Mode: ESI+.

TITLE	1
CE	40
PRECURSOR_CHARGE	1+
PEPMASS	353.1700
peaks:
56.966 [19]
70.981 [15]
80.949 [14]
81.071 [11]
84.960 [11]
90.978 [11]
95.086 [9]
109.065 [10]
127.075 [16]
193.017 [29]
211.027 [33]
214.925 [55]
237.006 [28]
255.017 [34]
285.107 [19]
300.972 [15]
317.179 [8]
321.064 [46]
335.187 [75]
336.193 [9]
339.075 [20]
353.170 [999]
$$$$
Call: Low-mass fragments fit 127.075 C7H11O2+, 109.065 C7H9O+, 95.086 C7H11+, 81.071 C6H9+. The spectrum may be mixed. It comes off at 400 s.

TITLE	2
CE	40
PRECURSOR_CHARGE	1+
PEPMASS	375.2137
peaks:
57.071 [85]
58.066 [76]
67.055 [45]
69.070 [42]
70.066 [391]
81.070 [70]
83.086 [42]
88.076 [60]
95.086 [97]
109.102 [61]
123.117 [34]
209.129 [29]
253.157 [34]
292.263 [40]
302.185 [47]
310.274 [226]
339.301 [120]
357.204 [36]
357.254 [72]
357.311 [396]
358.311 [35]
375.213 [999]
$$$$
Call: Low-mass fragments fit 123.117 C9H15+, 109.102 C8H13+, 95.086 C7H11+, 88.076 C4H10NO+, 83.086 C6H11+, 81.070 C6H9+, 70.066 C4H8N+, 69.070 C5H9+, 67.055 C5H7+, 57.071 C4H9+. Possible markers: 70.066 (proline immonium). The spectrum may be mixed. It comes off at 400 s.

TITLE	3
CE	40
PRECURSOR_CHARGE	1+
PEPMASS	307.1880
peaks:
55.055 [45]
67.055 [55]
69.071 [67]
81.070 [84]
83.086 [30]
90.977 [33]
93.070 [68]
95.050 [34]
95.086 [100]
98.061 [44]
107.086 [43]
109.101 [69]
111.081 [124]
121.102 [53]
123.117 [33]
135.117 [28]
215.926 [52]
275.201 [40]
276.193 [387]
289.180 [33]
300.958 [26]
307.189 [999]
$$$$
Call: Best ion formula, uncertain: C16H28NaO4+. This spectrum alone may not be enough to confirm it. The spectrum may be mixed. It comes off at 401 s.
Peaks: 55.055: C4H7+ | 67.055: C5H7+ | 69.071: C5H9+ | 81.070: C6H9+ | 83.086: C6H11+ | 93.070: C7H9+ | 95.050: C6H7O+ | 95.086: C7H11+ | 107.086: C8H11+ | 109.101: C8H13+ | 111.081: C7H11O+ | 121.102: C9H13+ | 123.117: C9H15+ | 135.117: C10H15+ | 307.189: C16H28NaO4+ (precursor)

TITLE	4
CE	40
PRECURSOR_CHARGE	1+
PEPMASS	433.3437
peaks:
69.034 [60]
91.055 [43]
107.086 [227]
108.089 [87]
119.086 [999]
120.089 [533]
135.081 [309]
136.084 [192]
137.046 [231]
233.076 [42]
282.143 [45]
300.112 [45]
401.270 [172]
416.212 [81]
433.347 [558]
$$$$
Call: Best ion formula, uncertain: C29H46NaO+. This ion alone may not settle the call. The spectrum may be mixed. It comes off at 401 s.
Peaks: 69.034: C4H5O+ | 91.055: C7H7+ | 107.086: C8H11+ | 119.086: C9H11+ | 135.081: C9H11O+ | 433.347: C29H46NaO+ (precursor)

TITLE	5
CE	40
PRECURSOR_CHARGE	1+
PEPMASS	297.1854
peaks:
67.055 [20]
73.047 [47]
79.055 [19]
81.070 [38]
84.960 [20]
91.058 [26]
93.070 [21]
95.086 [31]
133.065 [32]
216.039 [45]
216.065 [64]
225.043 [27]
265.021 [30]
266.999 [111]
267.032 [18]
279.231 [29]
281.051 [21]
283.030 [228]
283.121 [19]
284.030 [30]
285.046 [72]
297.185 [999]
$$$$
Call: Best ion formula, uncertain: C20H25O2+. This spectrum alone may not be enough to confirm it. It comes off at 401 s.

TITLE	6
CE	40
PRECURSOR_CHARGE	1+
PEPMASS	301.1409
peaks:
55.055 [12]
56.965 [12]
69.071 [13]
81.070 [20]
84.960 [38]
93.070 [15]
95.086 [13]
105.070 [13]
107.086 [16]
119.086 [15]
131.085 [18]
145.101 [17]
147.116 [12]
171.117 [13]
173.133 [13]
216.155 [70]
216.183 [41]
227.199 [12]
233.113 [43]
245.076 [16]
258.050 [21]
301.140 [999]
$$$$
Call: Low-mass fragments fit 173.133 C13H17+, 171.117 C13H15+, 145.101 C11H13+, 119.086 C9H11+, 107.086 C8H11+, 105.070 C8H9+, 95.086 C7H11+, 93.070 C7H9+, 81.070 C6H9+, 69.071 C5H9+, 55.055 C4H7+. It comes off at 401 s.

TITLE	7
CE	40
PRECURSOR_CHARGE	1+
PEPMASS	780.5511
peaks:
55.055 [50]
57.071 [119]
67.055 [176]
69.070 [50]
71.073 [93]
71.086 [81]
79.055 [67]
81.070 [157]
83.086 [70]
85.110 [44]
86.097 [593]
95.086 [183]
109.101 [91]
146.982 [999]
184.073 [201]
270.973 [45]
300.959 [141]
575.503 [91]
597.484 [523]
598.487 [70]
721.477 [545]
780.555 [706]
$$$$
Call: Ion C42H80NNaO8P+, likely [M+Na]+ of C42H80NO8P; structure open. Likely class: Glycerophospholipids. It comes off at 401 s.
Peaks: 55.055: C4H7+ | 57.071: C4H9+ | 67.055: C5H7+ | 69.070: C5H9+ | 71.086: C5H11+ | 79.055: C6H7+ | 81.070: C6H9+ | 83.086: C6H11+ | 86.097: C5H12N+ | 95.086: C7H11+ | 109.101: C8H13+ | 146.982: C2H5NaO4P+ | 721.477: C39H71NaO8P+ (C3H9N lost) | 780.555: C42H80NNaO8P+ (precursor)

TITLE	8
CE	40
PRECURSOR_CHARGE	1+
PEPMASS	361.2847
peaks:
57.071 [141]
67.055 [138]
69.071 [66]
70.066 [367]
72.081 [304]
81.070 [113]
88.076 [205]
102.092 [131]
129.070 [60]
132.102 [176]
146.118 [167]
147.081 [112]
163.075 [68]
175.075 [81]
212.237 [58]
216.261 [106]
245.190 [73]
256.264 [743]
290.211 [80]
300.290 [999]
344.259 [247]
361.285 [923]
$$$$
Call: Ion formula C22H37N2O2+; adduct and structure open. A better scan would help confirm this. The spectrum may be mixed. It comes off at 400 s.
Peaks: 57.071: C4H9+ | 67.055: C5H7+ | 69.071: C5H9+ | 70.066: C4H8N+ | 72.081: C4H10N+ | 81.070: C6H9+ | 88.076: C4H10NO+ | 102.092: C5H12NO+ | 129.070: C10H9+ | 132.102: C6H14NO2+ | 146.118: C7H16NO2+ | 147.081: C10H11O+ | 163.075: C10H11O2+ | 175.075: C11H11O2+ | 212.237: C14H30N+ | 245.190: C17H25O+ | 256.264: C16H34NO+ | 344.259: C22H34NO2+ (NH3 lost) | 361.285: C22H37N2O2+ (precursor)

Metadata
Organism or sample type: Triticum aestivum
Acquired on: Thermo Q Exactive HF-X Orbitrap
Extract: 80% methanol
Strain: Zhoumai 22
Material: grain
Method: positive polarity, C18
Sample metadata: chromatography: Reversed phase; Thermo Hypersil GOLD C18 (100 x 2.1mm, 1.9um); cultivar: ZM22
Study: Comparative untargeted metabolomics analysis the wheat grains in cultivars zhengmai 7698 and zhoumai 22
